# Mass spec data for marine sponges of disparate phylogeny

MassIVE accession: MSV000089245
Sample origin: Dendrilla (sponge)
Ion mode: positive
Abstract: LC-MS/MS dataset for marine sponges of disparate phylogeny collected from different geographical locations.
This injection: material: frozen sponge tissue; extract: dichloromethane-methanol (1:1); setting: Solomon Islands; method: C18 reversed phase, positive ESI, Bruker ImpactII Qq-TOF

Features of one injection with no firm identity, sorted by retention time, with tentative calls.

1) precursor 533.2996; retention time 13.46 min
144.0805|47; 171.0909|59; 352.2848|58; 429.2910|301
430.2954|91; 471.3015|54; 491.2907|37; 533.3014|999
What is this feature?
Low-mass fragments fit 171.0909 C11H11N2+, 144.0805 C10H10N+. No formula scored well. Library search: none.

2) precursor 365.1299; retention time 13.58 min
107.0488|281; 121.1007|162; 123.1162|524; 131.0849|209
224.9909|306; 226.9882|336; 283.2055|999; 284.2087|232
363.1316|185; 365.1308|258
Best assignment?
Low-mass fragments fit 131.0849 C10H11+, 123.1162 C9H15+, 121.1007 C9H13+, 107.0488 C7H7O+. No formula scored well. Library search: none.

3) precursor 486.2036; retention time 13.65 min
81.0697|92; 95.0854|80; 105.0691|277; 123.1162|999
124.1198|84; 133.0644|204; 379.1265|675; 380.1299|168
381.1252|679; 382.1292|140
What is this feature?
Low-mass fragments fit 123.1162 C9H15+, 105.0691 C8H9+, 95.0854 C7H11+, 81.0697 C6H9+. No formula scored well. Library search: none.

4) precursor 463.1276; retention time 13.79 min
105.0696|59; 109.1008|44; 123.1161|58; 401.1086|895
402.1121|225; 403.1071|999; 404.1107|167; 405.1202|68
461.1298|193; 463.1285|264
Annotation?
Losses from the precursor: C2H4O2 to 403.1071. Low-mass fragments fit 123.1161 C9H15+, 105.0696 C8H9+. No formula scored well. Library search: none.

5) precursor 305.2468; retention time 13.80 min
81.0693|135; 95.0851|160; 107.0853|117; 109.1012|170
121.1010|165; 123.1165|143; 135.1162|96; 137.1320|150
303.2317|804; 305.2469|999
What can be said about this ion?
Composition C20H33O2+; not identified further.
Peak assignments: 305.2469 = C20H33O2+ (precursor); 137.1320 = C10H17+; 135.1162 = C10H15+; 123.1165 = C9H15+; 121.1010 = C9H13+; 109.1012 = C8H13+; 107.0853 = C8H11+; 95.0851 = C7H11+; 81.0693 = C6H9+

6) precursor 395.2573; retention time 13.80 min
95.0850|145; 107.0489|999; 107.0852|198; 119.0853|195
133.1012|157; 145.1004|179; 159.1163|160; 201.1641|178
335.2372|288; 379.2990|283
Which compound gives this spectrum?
Tentative composition C26H35O3+.
Peak assignments: 335.2372 = C24H31O+; 201.1641 = C15H21+; 159.1163 = C12H15+; 145.1004 = C11H13+; 133.1012 = C10H13+; 119.0853 = C9H11+; 107.0852 = C8H11+; 107.0489 = C7H7O+; 95.0850 = C7H11+

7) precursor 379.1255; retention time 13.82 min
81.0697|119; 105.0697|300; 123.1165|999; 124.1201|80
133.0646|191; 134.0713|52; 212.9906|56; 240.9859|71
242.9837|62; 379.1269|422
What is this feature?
Low-mass fragments fit 123.1165 C9H15+, 105.0697 C8H9+, 81.0697 C6H9+. Candidate ion formulas, none certain: C20H28BrO2+, score 0.10. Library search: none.

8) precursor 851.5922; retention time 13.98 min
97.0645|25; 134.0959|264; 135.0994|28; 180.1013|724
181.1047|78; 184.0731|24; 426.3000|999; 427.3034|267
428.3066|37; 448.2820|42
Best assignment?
Likely formula C27H39NO3 ([2M+H]+, ion C54H79N2O6+). This ion alone may not settle the call.
Peak assignments: 448.2820 = C29H38NO3+; 426.3000 = C27H40NO3+; 180.1013 = C10H14NO2+; 134.0959 = C9H12N+
